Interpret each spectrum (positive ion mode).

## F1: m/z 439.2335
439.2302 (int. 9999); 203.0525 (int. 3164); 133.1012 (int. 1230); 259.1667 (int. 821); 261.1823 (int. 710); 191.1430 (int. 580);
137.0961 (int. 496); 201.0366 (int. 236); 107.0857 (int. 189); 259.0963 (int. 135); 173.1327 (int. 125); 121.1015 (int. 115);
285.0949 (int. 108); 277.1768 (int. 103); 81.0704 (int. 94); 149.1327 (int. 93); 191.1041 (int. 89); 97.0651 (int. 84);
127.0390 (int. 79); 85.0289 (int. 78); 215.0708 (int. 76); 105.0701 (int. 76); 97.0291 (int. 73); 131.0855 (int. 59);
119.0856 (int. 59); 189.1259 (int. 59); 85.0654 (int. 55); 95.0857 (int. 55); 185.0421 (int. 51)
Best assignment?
Low-mass fragments fit 137.0961 C9H13O+, 133.1012 C10H13+, 107.0857 C8H11+. Formula: undetermined. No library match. RT 3.7 min.

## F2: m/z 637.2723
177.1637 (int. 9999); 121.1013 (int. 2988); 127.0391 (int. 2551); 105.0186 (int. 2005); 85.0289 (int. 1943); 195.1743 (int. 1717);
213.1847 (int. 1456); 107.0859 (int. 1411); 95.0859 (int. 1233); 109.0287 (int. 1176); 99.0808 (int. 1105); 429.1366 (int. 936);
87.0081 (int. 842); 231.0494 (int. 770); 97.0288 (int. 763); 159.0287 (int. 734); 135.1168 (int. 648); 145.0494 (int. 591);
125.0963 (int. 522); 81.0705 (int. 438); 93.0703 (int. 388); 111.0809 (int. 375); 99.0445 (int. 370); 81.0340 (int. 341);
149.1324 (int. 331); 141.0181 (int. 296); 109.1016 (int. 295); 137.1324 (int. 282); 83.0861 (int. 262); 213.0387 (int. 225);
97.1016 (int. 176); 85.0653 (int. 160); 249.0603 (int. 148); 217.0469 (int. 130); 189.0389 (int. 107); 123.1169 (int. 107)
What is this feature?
Low-mass fragments fit 135.1168 C10H15+, 127.0391 C6H7O3+, 125.0963 C8H13O+, 121.1013 C9H13+, 109.0287 C6H5O2+, 107.0859 C8H11+, 105.0186 C3H5O4+, 99.0808 C6H11O+, 97.0288 C5H5O2+, 95.0859 C7H11+, 87.0081 C3H3O3+, 85.0289 C4H5O2+. Formula: undetermined. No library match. RT 3.7 min.

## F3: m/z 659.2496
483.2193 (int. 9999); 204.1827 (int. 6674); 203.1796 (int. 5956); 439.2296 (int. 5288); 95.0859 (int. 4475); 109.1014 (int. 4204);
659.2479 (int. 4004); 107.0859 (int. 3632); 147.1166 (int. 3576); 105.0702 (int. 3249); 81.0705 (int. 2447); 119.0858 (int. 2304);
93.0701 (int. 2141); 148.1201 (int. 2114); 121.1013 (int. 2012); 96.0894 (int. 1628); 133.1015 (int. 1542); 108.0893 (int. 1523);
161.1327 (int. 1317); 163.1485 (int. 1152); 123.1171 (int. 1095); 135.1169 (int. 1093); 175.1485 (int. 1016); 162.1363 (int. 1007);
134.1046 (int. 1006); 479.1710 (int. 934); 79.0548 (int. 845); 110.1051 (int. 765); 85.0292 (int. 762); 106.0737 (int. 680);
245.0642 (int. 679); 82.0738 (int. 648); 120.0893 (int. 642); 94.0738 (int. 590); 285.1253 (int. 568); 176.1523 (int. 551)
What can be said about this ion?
Likely formula C28H44O16 ([M+Na]+, ion C28H44NaO16+). This ion alone may not settle the call. Estimated probability 0.87. RT 3.7 min.
Peak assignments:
- 79.0548: C6H7+
- 81.0705: C6H9+
- 85.0292: C4H5O2+
- 93.0701: C7H9+
- 95.0859: C7H11+
- 105.0702: C8H9+
- 107.0859: C8H11+
- 109.1014: C8H13+
- 119.0858: C9H11+
- 121.1013: C9H13+
- 123.1171: C9H15+
- 133.1015: C10H13+
- 135.1169: C10H15+
- 147.1166: C11H15+
- 161.1327: C12H17+
- 163.1485: C12H19+
- 175.1485: C13H19+
- 203.1796: C15H23+
- 245.0642: C8H14NaO7+
- 439.2296: C21H36NaO8+
- 483.2193: C22H36NaO10+
- 659.2479: precursor

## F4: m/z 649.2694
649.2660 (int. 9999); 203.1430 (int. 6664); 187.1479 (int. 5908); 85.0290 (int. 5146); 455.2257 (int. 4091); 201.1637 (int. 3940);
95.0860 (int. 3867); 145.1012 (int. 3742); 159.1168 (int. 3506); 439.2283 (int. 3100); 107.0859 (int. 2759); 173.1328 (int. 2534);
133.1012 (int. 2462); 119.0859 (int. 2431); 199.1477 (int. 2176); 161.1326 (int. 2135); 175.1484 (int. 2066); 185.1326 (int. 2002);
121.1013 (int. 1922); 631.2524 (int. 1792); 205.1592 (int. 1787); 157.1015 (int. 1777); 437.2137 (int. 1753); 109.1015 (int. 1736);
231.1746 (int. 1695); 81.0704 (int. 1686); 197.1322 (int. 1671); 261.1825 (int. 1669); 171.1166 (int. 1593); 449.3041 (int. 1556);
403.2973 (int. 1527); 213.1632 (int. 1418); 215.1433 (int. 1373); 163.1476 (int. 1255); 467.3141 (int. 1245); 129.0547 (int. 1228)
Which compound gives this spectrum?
Ion formula probably C27H46NaO16+. A better scan would help confirm this. Estimated probability 0.58. RT 3.7 min.
Peak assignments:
- 81.0704: C6H9+
- 85.0290: C4H5O2+
- 95.0860: C7H11+
- 107.0859: C8H11+
- 109.1015: C8H13+
- 119.0859: C9H11+
- 121.1013: C9H13+
- 129.0547: C6H9O3+
- 133.1012: C10H13+
- 145.1012: C11H13+
- 157.1015: C12H13+
- 159.1168: C12H15+
- 161.1326: C12H17+
- 163.1476: C12H19+
- 171.1166: C13H15+
- 173.1328: C13H17+
- 175.1484: C13H19+
- 185.1326: C14H17+
- 187.1479: C14H19+
- 197.1322: C15H17+
- 199.1477: C15H19+
- 201.1637: C15H21+
- 203.1430: C14H19O+
- 205.1592: C14H21O+
- 213.1632: C16H21+
- 215.1433: C15H19O+
- 231.1746: C16H23O+
- 261.1825: C15H26NaO2+
- 455.2257: C21H36NaO9+
- 649.2660: precursor

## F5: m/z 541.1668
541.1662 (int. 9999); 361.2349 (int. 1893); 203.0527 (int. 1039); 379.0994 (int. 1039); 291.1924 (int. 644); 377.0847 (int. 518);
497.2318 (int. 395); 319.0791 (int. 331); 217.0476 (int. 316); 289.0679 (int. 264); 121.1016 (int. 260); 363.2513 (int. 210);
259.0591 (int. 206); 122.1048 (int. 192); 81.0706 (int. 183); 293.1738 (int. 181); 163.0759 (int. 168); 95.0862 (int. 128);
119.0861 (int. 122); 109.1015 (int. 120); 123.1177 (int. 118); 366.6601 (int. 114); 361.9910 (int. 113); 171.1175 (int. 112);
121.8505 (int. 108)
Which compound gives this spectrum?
Ion formula probably C26H30NaO11+. A better scan would help confirm this. Estimated probability 0.79. RT 3.7 min.
Peak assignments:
- 81.0706: C6H9+
- 95.0862: C7H11+
- 109.1015: C8H13+
- 119.0861: C9H11+
- 121.1016: C9H13+
- 123.1177: C9H15+
- 163.0759: C10H11O2+
- 171.1175: C13H15+
- 203.0527: C6H12NaO6+
- 217.0476: C10H10NaO4+
- 289.0679: C13H14NaO6+
- 319.0791: C14H16NaO7+
- 377.0847: C16H18NaO9+
- 379.0994: C16H20NaO9+
- 541.1662: precursor

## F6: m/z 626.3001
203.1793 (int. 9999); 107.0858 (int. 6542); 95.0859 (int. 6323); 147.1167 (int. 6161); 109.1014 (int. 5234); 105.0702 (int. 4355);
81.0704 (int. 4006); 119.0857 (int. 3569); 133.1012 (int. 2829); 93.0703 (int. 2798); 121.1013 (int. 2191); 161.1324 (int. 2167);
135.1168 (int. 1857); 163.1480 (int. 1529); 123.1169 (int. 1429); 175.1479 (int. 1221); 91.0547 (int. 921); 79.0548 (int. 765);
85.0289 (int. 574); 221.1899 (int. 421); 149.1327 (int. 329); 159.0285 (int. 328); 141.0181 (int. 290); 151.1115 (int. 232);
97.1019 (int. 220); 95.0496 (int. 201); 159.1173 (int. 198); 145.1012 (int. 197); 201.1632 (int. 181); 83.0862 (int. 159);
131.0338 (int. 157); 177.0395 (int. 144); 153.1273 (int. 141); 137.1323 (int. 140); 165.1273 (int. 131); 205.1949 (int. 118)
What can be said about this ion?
Likely formula C27H44O15 ([M+NH4]+, ion C27H48NO15+). Estimated probability 0.77. RT 3.7 min.
Peak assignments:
- 79.0548: C6H7+
- 81.0704: C6H9+
- 85.0289: C4H5O2+
- 91.0547: C7H7+
- 93.0703: C7H9+
- 95.0859: C7H11+
- 105.0702: C8H9+
- 107.0858: C8H11+
- 109.1014: C8H13+
- 119.0857: C9H11+
- 121.1013: C9H13+
- 123.1169: C9H15+
- 133.1012: C10H13+
- 135.1168: C10H15+
- 147.1167: C11H15+
- 161.1324: C12H17+
- 163.1480: C12H19+
- 175.1479: C13H19+
- 203.1793: C15H23+
- 221.1899: C15H25O+

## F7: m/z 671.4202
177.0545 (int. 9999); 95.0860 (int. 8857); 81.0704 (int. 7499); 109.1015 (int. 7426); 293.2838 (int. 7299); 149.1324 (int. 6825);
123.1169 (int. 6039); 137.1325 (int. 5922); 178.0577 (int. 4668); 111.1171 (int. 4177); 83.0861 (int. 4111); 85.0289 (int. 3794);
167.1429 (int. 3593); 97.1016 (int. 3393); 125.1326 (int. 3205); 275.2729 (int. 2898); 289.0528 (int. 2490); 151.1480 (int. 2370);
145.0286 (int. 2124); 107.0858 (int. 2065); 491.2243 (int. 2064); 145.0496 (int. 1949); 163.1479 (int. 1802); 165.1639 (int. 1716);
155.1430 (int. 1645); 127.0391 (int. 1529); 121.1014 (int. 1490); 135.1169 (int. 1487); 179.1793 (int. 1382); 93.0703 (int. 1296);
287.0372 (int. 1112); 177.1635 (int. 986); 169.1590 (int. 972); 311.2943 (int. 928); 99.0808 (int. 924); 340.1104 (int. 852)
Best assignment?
Likely formula C32H62O14 ([M+H]+, ion C32H63O14+). A better scan would help confirm this. Estimated probability 0.89. RT 3.7 min.
Peak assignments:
- 81.0704: C6H9+
- 83.0861: C6H11+
- 85.0289: C4H5O2+
- 93.0703: C7H9+
- 95.0860: C7H11+
- 97.1016: C7H13+
- 99.0808: C6H11O+
- 107.0858: C8H11+
- 109.1015: C8H13+
- 111.1171: C8H15+
- 121.1014: C9H13+
- 123.1169: C9H15+
- 125.1326: C9H17+
- 127.0391: C6H7O3+
- 135.1169: C10H15+
- 137.1325: C10H17+
- 145.0286: C9H5O2+
- 145.0496: C6H9O4+
- 149.1324: C11H17+
- 151.1480: C11H19+
- 155.1430: C10H19O+
- 163.1479: C12H19+
- 165.1639: C12H21+
- 167.1429: C11H19O+
- 169.1590: C11H21O+
- 177.0545: C10H9O3+
- 177.1635: C13H21+
- 179.1793: C13H23+
- 275.2729: C20H35+
- 293.2838: C20H37O+
- 311.2943: C20H39O2+

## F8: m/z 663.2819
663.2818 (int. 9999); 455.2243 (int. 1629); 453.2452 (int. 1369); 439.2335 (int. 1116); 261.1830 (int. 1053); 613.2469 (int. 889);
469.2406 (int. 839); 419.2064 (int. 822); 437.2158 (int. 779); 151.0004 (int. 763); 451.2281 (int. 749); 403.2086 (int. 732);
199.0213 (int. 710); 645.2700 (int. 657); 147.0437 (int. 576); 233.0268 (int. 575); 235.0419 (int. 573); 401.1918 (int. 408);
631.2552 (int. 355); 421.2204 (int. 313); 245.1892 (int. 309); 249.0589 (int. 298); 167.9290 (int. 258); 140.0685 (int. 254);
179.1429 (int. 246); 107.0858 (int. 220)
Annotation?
Ion formula probably C28H48NaO16+. This ion alone may not settle the call. Estimated probability 0.53. RT 3.7 min.
Peak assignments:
- 107.0858: C8H11+
- 147.0437: C9H7O2+
- 151.0004: C5H4NaO4+
- 179.1429: C12H19O+
- 199.0213: C6H8NaO6+
- 233.0268: C6H10NaO8+
- 235.0419: C6H12NaO8+
- 249.0589: C7H14NaO8+
- 261.1830: C15H26NaO2+
- 403.2086: C21H32NaO6+
- 421.2204: C21H34NaO7+
- 437.2158: C21H34NaO8+
- 439.2335: C23H35O8+
- 453.2452: C22H38NaO8+
- 455.2243: C21H36NaO9+
- 469.2406: C22H38NaO9+
- 663.2818: precursor

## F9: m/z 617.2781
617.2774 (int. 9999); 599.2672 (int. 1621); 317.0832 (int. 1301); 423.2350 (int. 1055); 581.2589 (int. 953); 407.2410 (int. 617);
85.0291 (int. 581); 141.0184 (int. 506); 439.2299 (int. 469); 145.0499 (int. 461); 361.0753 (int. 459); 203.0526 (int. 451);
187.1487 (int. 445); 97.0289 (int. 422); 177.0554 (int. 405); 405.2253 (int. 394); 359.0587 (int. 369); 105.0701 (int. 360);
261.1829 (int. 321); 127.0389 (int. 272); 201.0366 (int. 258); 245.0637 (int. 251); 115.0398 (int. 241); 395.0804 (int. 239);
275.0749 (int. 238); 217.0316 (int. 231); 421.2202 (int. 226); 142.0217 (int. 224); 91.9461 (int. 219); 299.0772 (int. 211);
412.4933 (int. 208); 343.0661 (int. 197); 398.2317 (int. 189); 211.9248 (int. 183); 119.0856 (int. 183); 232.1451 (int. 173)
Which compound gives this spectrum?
Ion formula probably C27H46NaO14+. Estimated probability 0.79. RT 3.7 min.
Peak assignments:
- 85.0291: C4H5O2+
- 97.0289: C5H5O2+
- 105.0701: C8H9+
- 115.0398: C5H7O3+
- 119.0856: C9H11+
- 127.0389: C6H7O3+
- 141.0184: C6H5O4+
- 145.0499: C6H9O4+
- 177.0554: C10H9O3+
- 187.1487: C14H19+
- 201.0366: C6H10NaO6+
- 203.0526: C6H12NaO6+
- 217.0316: C6H10NaO7+
- 245.0637: C8H14NaO7+
- 261.1829: C15H26NaO2+
- 275.0749: C9H16NaO8+
- 299.0772: C13H15O8+
- 359.0587: C12H16NaO11+
- 361.0753: C12H18NaO11+
- 395.0804: C12H20NaO13+
- 398.2317: C21H34O7+•
- 405.2253: C21H34NaO6+
- 407.2410: C21H36NaO6+
- 421.2202: C21H34NaO7+
- 423.2350: C21H36NaO7+
- 439.2299: C21H36NaO8+
- 599.2672: C27H44NaO13+
- 617.2774: precursor

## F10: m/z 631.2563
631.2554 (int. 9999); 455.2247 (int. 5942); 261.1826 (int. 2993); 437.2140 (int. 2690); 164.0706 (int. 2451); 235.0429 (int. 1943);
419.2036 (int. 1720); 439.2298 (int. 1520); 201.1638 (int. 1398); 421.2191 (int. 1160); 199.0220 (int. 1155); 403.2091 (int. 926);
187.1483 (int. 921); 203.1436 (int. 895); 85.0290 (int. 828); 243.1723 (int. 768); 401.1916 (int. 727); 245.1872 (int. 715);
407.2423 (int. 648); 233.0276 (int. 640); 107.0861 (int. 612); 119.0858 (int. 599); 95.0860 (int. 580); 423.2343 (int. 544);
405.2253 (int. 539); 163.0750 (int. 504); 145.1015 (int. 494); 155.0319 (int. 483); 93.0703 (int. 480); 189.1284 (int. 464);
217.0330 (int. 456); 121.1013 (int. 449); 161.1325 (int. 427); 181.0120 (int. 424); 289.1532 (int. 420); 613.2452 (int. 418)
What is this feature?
Likely formula C27H44O15 ([M+Na]+, ion C27H44NaO15+). Estimated probability 0.84. RT 3.8 min.
Peak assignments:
- 85.0290: C4H5O2+
- 93.0703: C7H9+
- 95.0860: C7H11+
- 107.0861: C8H11+
- 119.0858: C9H11+
- 121.1013: C9H13+
- 145.1015: C11H13+
- 155.0319: C5H8NaO4+
- 161.1325: C12H17+
- 163.0750: C10H11O2+
- 181.0120: C6H6NaO5+
- 187.1483: C14H19+
- 189.1284: C13H17O+
- 199.0220: C6H8NaO6+
- 201.1638: C15H21+
- 203.1436: C14H19O+
- 217.0330: C6H10NaO7+
- 233.0276: C6H10NaO8+
- 235.0429: C6H12NaO8+
- 243.1723: C15H24NaO+
- 245.1872: C15H26NaO+
- 261.1826: C15H26NaO2+
- 403.2091: C21H32NaO6+
- 405.2253: C21H34NaO6+
- 419.2036: C21H32NaO7+
- 421.2191: C21H34NaO7+
- 437.2140: C21H34NaO8+
- 439.2298: C21H36NaO8+
- 455.2247: C21H36NaO9+
- 631.2554: precursor

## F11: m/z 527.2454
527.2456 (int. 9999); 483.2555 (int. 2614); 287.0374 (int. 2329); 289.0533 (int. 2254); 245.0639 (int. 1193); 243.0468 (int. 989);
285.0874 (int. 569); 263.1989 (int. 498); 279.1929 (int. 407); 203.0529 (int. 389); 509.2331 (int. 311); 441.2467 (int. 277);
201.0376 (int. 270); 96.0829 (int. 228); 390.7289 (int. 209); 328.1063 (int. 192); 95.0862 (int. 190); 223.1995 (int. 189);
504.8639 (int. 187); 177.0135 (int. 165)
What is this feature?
Likely formula C24H40O11 ([M+Na]+, ion C24H40NaO11+). Estimated probability 0.85. RT 3.8 min.
Peak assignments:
- 95.0862: C7H11+
- 201.0376: C6H10NaO6+
- 203.0529: C6H12NaO6+
- 245.0639: C8H14NaO7+
- 263.1989: C15H28NaO2+
- 279.1929: C15H28NaO3+
- 287.0374: C9H12NaO9+
- 289.0533: C9H14NaO9+
- 441.2467: C21H38NaO8+
- 527.2456: precursor

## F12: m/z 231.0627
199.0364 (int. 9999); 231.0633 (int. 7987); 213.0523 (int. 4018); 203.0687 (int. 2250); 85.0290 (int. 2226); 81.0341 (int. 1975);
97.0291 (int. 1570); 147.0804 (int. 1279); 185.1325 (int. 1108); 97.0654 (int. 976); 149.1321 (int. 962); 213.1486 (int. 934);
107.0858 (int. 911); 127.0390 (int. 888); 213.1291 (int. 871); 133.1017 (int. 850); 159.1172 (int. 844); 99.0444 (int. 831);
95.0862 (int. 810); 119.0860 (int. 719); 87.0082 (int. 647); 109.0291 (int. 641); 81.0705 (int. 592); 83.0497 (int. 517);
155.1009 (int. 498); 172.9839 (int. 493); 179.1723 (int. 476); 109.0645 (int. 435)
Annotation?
Likely formula C11H12O4 ([M+Na]+, ion C11H12NaO4+). A better scan would help confirm this. Estimated probability 0.79. RT 3.8 min.
Peak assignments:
- 81.0341: C5H5O+
- 81.0705: C6H9+
- 83.0497: C5H7O+
- 85.0290: C4H5O2+
- 87.0082: C3H3O3+
- 95.0862: C7H11+
- 97.0291: C5H5O2+
- 97.0654: C6H9O+
- 99.0444: C5H7O2+
- 107.0858: C8H11+
- 109.0291: C6H5O2+
- 109.0645: C7H9O+
- 119.0860: C9H11+
- 127.0390: C6H7O3+
- 147.0804: C10H11O+
- 199.0364: C10H8NaO3+
- 203.0687: C10H12NaO3+
- 213.0523: C11H10NaO3+
- 231.0633: precursor

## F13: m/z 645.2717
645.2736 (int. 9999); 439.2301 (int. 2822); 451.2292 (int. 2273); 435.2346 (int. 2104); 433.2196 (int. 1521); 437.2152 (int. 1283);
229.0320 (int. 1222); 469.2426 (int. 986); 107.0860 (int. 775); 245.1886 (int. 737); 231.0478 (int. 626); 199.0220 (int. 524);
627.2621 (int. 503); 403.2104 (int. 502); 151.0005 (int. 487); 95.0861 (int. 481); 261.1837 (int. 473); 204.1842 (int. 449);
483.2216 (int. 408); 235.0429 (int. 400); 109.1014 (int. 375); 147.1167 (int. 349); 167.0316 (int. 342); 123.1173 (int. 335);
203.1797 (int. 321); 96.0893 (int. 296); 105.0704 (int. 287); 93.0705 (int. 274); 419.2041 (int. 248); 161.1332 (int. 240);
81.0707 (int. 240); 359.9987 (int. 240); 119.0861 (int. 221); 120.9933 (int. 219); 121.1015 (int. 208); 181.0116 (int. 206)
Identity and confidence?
Likely formula C28H46O15 ([M+Na]+, ion C28H46NaO15+). Estimated probability 0.75. RT 3.8 min.
Peak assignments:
- 81.0707: C6H9+
- 93.0705: C7H9+
- 95.0861: C7H11+
- 105.0704: C8H9+
- 107.0860: C8H11+
- 109.1014: C8H13+
- 119.0861: C9H11+
- 121.1015: C9H13+
- 123.1173: C9H15+
- 147.1167: C11H15+
- 151.0005: C5H4NaO4+
- 161.1332: C12H17+
- 167.0316: C6H8NaO4+
- 181.0116: C6H6NaO5+
- 199.0220: C6H8NaO6+
- 203.1797: C15H23+
- 229.0320: C7H10NaO7+
- 231.0478: C7H12NaO7+
- 235.0429: C6H12NaO8+
- 245.1886: C15H26NaO+
- 261.1837: C15H26NaO2+
- 403.2104: C21H32NaO6+
- 419.2041: C21H32NaO7+
- 433.2196: C22H34NaO7+
- 435.2346: C22H36NaO7+
- 437.2152: C21H34NaO8+
- 439.2301: C21H36NaO8+
- 469.2426: C22H38NaO9+
- 483.2216: C22H36NaO10+
- 627.2621: C28H44NaO14+
- 645.2736: precursor

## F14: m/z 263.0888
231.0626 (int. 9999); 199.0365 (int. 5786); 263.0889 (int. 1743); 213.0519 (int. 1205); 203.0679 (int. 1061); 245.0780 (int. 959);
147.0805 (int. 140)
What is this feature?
Ion formula probably C12H16NaO5+. Possibly formed in the source. Estimated probability 0.87. RT 3.8 min.
Peak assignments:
- 203.0679: C10H12NaO3+
- 231.0626: C11H12NaO4+
- 245.0780: C12H14NaO4+
- 263.0889: precursor

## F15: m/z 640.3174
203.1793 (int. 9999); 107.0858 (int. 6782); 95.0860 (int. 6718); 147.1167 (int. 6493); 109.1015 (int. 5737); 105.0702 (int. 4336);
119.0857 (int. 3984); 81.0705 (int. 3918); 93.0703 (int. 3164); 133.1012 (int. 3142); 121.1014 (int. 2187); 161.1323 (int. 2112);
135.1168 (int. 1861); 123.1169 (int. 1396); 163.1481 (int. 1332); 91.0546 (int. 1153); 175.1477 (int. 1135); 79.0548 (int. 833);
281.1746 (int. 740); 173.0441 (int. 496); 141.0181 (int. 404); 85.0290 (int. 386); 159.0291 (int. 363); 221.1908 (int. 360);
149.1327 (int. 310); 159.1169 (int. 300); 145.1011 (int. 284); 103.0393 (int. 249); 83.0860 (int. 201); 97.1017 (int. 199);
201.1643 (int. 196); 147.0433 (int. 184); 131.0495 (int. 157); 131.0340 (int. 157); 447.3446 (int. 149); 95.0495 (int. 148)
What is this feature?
Likely formula C28H46O15 ([M+NH4]+, ion C28H50NO15+). This ion alone may not settle the call. Estimated probability 0.72. RT 3.8 min.
Peak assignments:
- 79.0548: C6H7+
- 81.0705: C6H9+
- 91.0546: C7H7+
- 93.0703: C7H9+
- 95.0860: C7H11+
- 105.0702: C8H9+
- 107.0858: C8H11+
- 109.1015: C8H13+
- 119.0857: C9H11+
- 121.1014: C9H13+
- 123.1169: C9H15+
- 133.1012: C10H13+
- 135.1168: C10H15+
- 141.0181: C6H5O4+
- 147.1167: C11H15+
- 161.1323: C12H17+
- 163.1481: C12H19+
- 173.0441: C7H9O5+
- 175.1477: C13H19+
- 203.1793: C15H23+
- 281.1746: C16H25O4+

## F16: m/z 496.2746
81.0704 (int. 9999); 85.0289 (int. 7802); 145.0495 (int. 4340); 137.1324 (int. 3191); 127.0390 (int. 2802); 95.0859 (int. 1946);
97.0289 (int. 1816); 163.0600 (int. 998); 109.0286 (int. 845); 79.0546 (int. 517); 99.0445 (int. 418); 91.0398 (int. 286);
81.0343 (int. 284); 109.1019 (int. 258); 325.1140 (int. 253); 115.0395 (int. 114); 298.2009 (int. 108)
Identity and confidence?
Tentatively Jasminoside N, CC(C)=CCCC(C)=CCOC1OC(COC2OC(CO)C(O)C(O)C2O)C(O)C(O)C1O or a related isomer (C22H38O11, [M+NH4]+). Class: Prenol lipids. Estimated probability 0.51. RT 3.8 min.
Chance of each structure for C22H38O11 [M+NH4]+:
- Jasminoside N, CC(C)=CCCC(C)=CCOC1OC(COC2OC(CO)C(O)C(O)C2O)C(O)C(O)C1O 12%
- C=CC(C)(CCC=C(C)C)OC1OC(CO)C(OC2OC(CO)C(O)C(O)C2O)C(O)C1O 9%
- CC(C)=CCCC(C)=CCOC1OC(CO)C(OC2OC(CO)C(O)C(O)C2O)C(O)C1O 6%
- C=CC(C)(CCC=C(C)C)OC1OC(COC2OC(CO)C(O)C(O)C2O)C(O)C(O)C1O (in silico) 3%
- none of these 70%
Peak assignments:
- 79.0546: C6H7+
- 81.0704: C6H9+
- 85.0289: C4H5O2+
- 95.0859: C7H11+
- 97.0289: C5H5O2+
- 99.0445: C5H7O2+
- 109.0286: C6H5O2+
- 127.0390: C6H7O3+
- 137.1324: C10H17+
- 145.0495: C6H9O4+
- 163.0600: C6H11O5+

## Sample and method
Source: Stachytarpheta cayennensis
Acquired on: Q Exactive
Material: plant
Latitude and longitude as deposited: 21.63 N, 158.05 W
Extract: methanol-water (4:1)
Method: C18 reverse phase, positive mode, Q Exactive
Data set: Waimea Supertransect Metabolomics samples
